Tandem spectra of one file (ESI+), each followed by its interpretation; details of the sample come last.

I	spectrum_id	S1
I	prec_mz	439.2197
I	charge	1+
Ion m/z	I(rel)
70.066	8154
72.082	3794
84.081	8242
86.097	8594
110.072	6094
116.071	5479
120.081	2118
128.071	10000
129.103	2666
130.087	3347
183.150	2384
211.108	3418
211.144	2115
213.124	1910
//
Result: By mass alone: 120.081 C8H10N+, 116.071 C5H10NO2+, 86.097 C5H12N+, 84.081 C5H10N+, 72.082 C4H10N+, 70.066 C4H8N+. Tentative formulas, best first: C20H31N4O7+ (100% of fragment height). tR 538 s.

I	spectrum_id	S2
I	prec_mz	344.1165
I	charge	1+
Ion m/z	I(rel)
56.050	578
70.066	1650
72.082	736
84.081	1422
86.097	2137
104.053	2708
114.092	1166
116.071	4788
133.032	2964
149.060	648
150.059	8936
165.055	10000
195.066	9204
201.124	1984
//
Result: By mass alone: 116.071 C5H10NO2+, 86.097 C5H12N+, 84.081 C5H10N+, 72.082 C4H10N+, 70.066 C4H8N+, 56.050 C3H6N+. tR 539 s.

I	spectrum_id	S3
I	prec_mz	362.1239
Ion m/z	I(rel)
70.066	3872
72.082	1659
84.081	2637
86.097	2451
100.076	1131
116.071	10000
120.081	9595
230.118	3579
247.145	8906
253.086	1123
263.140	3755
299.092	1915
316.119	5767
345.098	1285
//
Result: Tentative composition C18H20NO7+. tR 539 s.
Peak formulas, by exact mass: 70.066: C4H8N+; 72.082: C4H10N+; 84.081: C5H10N+; 86.097: C5H12N+; 100.076: C5H10NO+; 116.071: C5H10NO2+; 120.081: C8H10N+; 230.118: C14H16NO2+; 253.086: C16H13O3+; 299.092: C17H15O5+; 316.119: C17H18NO5+; 345.098: C18H17O7+
Ranked candidates for C18H19NO7 [M+H]+: O=C(O)C(Cc1ccc(O)cc1)NC(Cc1ccc(O)c(O)c1)C(=O)O 0.12; O=C(O)C(Cc1ccccc1)NC(Cc1cc(O)c(O)c(O)c1)C(=O)O (in silico) 0.05; not listed 0.83

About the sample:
Organism: Mus musculus
MS platform: Q-Exactive
Study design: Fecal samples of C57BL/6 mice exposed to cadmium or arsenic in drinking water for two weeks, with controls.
Sample metadata: method: nanoLC Q-Exactive positive DDA; medium: drinking water; strain: C57BL/6; time: 2 weeks exposure; material: feces
Title: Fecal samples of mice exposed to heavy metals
